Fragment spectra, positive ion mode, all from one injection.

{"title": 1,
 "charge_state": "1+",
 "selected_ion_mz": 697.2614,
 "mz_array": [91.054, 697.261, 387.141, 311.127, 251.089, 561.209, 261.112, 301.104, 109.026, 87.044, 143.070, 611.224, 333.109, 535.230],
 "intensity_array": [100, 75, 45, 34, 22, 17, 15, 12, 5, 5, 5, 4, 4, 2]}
Fragments with one fitting formula: 91.054 C7H7+. Formula candidates: C38H42NaO11+ (score 0.10, explains 100%). Eluted at 366 s.

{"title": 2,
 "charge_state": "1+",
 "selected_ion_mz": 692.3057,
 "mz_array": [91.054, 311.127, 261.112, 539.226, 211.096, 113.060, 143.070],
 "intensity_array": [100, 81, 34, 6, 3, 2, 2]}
Fragments with one fitting formula: 91.054 C7H7+. Formula candidates: C38H46NO11+ (score 0.15, explains 100%). Eluted at 368 s.

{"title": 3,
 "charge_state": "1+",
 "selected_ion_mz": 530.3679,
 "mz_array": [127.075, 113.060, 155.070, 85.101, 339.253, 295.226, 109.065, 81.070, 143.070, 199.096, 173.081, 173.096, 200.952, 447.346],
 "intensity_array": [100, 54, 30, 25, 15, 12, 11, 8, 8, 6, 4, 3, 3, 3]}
Likely formula C28H48O8 ([M+NH4]+, ion C28H52NO8+). Eluted at 411 s.
Fragment ions: 339.253: C20H35O4+; 295.226: C18H31O3+; 199.096: C10H15O4+; 155.070: C8H11O3+; 143.070: C7H11O3+; 127.075: C7H11O2+; 113.060: C6H9O2+; 109.065: C7H9O+; 85.101: C6H13+; 81.070: C6H9+

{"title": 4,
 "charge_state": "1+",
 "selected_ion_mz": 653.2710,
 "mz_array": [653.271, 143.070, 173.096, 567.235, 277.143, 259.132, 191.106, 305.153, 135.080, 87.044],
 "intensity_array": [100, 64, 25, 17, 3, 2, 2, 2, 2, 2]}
Formula candidates: C39H41O9+ (score 0.08, explains 97%). Eluted at 366 s.

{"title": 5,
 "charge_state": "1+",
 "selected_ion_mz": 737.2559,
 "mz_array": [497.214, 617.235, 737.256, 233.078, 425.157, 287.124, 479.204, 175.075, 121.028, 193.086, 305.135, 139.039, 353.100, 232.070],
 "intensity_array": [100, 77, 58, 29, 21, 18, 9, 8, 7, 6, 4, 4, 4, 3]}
Formula candidates: C35H46O15P+ (score 0.12, explains 100%). Eluted at 406 s.

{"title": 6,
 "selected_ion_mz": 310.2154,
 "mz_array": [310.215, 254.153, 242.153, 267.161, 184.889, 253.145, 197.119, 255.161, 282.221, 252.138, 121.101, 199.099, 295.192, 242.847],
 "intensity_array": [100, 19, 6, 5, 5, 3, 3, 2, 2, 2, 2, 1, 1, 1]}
Likely formula C21H27NO ([M+H]+, ion C21H28NO+). Eluted at 414 s.
Fragment ions: 310.215: precursor; 282.221: C20H28N+ loss of CO; 267.161: C18H21NO+•; 255.161: C17H21NO+•; 254.153: C17H20NO+ loss of C4H8; 253.145: C17H19NO+•; 252.138: C17H18NO+ loss of C4H10; 242.153: C16H20NO+ loss of C5H8; 197.119: C14H15N+•; 121.101: C9H13+

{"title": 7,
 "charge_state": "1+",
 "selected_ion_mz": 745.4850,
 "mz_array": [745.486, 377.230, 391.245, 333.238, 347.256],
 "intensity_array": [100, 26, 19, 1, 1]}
Tentative composition C41H70NaO10+. Eluted at 432 s.

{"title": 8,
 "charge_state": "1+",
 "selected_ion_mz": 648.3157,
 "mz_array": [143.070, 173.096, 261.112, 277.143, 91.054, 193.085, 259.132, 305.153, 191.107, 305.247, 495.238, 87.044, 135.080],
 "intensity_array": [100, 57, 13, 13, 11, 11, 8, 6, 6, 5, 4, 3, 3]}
Fragments with one fitting formula: 91.054 C7H7+. Formula candidates: C37H46NO9+ (score 0.11, explains 96%). Eluted at 367 s.

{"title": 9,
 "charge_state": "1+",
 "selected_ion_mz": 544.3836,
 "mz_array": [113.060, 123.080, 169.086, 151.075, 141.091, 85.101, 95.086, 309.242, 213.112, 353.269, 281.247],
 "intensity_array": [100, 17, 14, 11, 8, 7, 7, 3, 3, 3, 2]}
Likely formula C29H50O8 ([M+NH4]+, ion C29H54NO8+). A better scan would help confirm this. Eluted at 415 s.
Fragment ions: 169.086: C9H13O3+; 151.075: C9H11O2+; 141.091: C8H13O2+; 123.080: C8H11O+; 113.060: C6H9O2+; 95.086: C7H11+; 85.101: C6H13+

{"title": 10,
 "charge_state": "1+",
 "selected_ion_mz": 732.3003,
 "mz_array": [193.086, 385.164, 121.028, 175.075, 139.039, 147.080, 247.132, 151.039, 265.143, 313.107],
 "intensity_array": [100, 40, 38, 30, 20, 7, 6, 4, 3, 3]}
Formula candidates: C40H46NO12+ (score 0.15, explains 97%). Eluted at 406 s.

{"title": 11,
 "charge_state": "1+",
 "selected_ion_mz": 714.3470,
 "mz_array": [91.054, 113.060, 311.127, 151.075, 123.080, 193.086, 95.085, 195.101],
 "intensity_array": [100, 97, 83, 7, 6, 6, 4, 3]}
Tentative composition C36H53NNaO12+. Another ion of the same compound would help confirm this. Eluted at 363 s.
Fragment ions: 193.086: C11H13O3+; 151.075: C9H11O2+; 123.080: C8H11O+; 113.060: C6H9O2+; 95.085: C7H11+; 91.054: C7H7+

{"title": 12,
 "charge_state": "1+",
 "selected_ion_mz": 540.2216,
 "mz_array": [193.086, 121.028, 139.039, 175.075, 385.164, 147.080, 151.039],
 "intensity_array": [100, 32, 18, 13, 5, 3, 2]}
Likely formula C29H30O9 ([M+NH4]+, ion C29H34NO9+). Another ion of the same compound would help confirm this. Eluted at 377 s.
Fragment ions: 385.164: C22H25O6+; 193.086: C11H13O3+; 175.075: C11H11O2+; 139.039: C7H7O3+; 121.028: C7H5O2+

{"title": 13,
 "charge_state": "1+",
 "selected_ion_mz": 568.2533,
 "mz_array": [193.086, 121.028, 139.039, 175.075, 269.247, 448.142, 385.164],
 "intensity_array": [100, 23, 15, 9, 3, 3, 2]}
Tentative composition C31H38NO9+. Eluted at 375 s.
Fragment ions: 193.086: C11H13O3+; 175.075: C11H11O2+; 139.039: C7H7O3+; 121.028: C7H5O2+

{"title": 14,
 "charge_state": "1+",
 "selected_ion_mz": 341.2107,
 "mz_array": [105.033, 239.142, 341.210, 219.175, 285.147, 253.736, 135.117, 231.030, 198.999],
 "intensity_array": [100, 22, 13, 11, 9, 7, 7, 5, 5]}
Tentative composition C22H29O3+. Eluted at 372 s.
Fragment ions: 341.210: precursor; 285.147: C18H21O3+ loss of C4H8; 239.142: C17H19O+; 219.175: C15H23O+; 135.117: C10H15+; 105.033: C7H5O+
Structure candidates for C22H28O3 [M+H]+, most likely first: 0.08 COc1cc(C(C)(C)C)c(OC(=O)c2ccccc2)c(C(C)(C)C)c1 (in silico); 0.05 CC1=C(C=CC(C)(O)C=COC(=O)c2ccccc2)C(C)(C)CCC1; 0.87 not listed

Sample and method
Species: Homo sapiens
Instrument: Q Exactive
Extract: methanol-water (1:1)
Clinical group: no disease reported
Material: tooth powder
Method: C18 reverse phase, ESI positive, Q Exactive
Dataset: phase2 1000 teeth
Accession: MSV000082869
